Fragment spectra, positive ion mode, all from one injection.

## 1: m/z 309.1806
72.080:10[C4H10N+] 96.044:100[C5H6NO+] 97.063:4[C6H9O+] 98.059:18[C5H8NO+] 109.027:7[C6H5O2+] 114.054:6[C5H8NO2+] 116.068:6 118.086:16[C5H12NO2+] 126.089:8 136.032:5 163.070:5[C5H11N2O4+] 168.140:12 219.031:7 225.047:10 237.043:7 307.161:5 309.181:87[precursor]
Annotation: Ion formula probably C16H25N2O4+. (p = 0.57). It comes off at 189 s.

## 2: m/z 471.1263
109.028:17[C6H5O2+] 147.043:15[C9H7O2+] 149.060:5 161.061:4 163.076:5[C10H11O2+] 207.061:5[C9H12NaO4+] 247.057:100[C11H12NaO5+] 248.059:21 256.130:13 290.109:4 292.119:5 294.072:6 298.118:5 302.171:12 346.198:7 469.129:4 469.177:7 469.213:5
Annotation: Ion formula probably C22H24NaO10+. (p = 0.60). It comes off at 189 s.

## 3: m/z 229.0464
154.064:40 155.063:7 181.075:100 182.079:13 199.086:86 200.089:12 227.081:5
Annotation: Ion formula C11H10NaO4+; adduct and structure open. This ion alone may not settle the call. Some main peaks are unassigned, so the spectrum may be mixed. It comes off at 192 s.

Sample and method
Source given for the study: food metagenome
MS platform: maXis
Extract: ethanol-water (9:1)
Setting: liquid
Food category: food_source_plant
Method: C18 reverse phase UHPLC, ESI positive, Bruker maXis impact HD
Material: Vinegar
Data set: GFOP - Food - Beverage - Data set 1
